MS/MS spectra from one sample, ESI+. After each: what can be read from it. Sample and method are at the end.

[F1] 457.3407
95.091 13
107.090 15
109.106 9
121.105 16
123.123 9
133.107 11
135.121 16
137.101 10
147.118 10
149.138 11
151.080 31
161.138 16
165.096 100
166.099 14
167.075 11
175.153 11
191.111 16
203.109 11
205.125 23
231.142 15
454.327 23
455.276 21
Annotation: Low-mass fragments fit 147.118 C11H15+. No confident formula. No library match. It comes off at 7.0 min.

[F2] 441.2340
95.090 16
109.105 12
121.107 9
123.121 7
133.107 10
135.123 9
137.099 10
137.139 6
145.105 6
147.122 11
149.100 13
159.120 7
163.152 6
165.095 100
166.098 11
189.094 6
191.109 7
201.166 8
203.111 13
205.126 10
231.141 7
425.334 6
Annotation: Formula candidates: C23H37O6S+ 0.15. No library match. It comes off at 7.0 min.

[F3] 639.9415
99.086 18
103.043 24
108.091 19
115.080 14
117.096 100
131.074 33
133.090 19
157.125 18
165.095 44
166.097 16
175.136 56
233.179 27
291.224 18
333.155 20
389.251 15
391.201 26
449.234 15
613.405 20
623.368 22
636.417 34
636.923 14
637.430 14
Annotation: Low-mass fragments fit 157.125 C9H17O2+. No confident formula. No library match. It comes off at 7.6 min.

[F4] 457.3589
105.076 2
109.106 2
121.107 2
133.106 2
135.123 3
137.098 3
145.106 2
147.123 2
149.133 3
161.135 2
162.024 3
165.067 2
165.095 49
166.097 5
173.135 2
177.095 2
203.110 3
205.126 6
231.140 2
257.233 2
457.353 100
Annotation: Ion formula probably C26H49O6+. This scan alone may not settle the call. It comes off at 8.1 min.

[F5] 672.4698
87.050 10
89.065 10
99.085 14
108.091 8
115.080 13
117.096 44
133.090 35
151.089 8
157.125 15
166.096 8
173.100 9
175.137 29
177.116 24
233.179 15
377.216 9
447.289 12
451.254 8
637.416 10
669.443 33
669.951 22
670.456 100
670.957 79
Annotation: Low-mass fragments fit 157.125 C9H17O2+. No confident formula. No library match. It comes off at 8.9 min.

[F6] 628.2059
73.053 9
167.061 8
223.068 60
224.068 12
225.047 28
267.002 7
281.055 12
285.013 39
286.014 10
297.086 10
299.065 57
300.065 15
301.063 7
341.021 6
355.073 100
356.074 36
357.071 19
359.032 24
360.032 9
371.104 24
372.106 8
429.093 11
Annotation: Likely siloxane background ion. This scan alone may not settle the call. Estimated probability 0.93. It comes off at 9.1 min.

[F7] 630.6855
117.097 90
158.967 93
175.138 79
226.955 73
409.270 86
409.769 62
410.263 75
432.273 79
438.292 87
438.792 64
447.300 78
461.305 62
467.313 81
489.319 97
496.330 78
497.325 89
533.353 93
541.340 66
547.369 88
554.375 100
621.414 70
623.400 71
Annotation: Likely inorganic or metal-containing ion. This scan alone may not settle the call. Estimated probability 0.71. It comes off at 11.6 min.

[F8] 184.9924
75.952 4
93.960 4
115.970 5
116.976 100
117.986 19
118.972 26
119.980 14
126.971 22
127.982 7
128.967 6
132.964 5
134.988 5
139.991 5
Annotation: Likely inorganic or metal-containing ion. Estimated probability 0.80. It comes off at 12.4 min.

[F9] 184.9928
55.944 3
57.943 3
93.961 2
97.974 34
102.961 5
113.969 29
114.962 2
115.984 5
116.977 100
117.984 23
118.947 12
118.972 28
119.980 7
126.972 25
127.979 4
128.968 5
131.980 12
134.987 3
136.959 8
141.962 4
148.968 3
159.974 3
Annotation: Likely inorganic or metal-containing ion. Estimated probability 0.80. It comes off at 12.4 min.

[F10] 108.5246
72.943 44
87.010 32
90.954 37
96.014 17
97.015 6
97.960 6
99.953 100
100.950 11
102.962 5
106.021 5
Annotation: Likely inorganic or metal-containing ion. Estimated probability 0.80. It comes off at 12.4 min.

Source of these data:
Species: Mus musculus
Acquired on: impact
Study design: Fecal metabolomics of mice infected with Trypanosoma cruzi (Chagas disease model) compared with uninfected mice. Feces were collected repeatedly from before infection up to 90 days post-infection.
Extract: 50% methanol
Time: day 7 post-infection
Health: Chagas disease (infected)
Material: feces
Latitude and longitude as deposited: 32.84 N, 117.26 W
Infection phase: post
Method: LC-MS C18 positive ESI, maXis Impact
Treatment: Trypanosoma cruzi infection (CL+Luc)
Keywords: Chagas, fecal, Trypanosoma cruzi
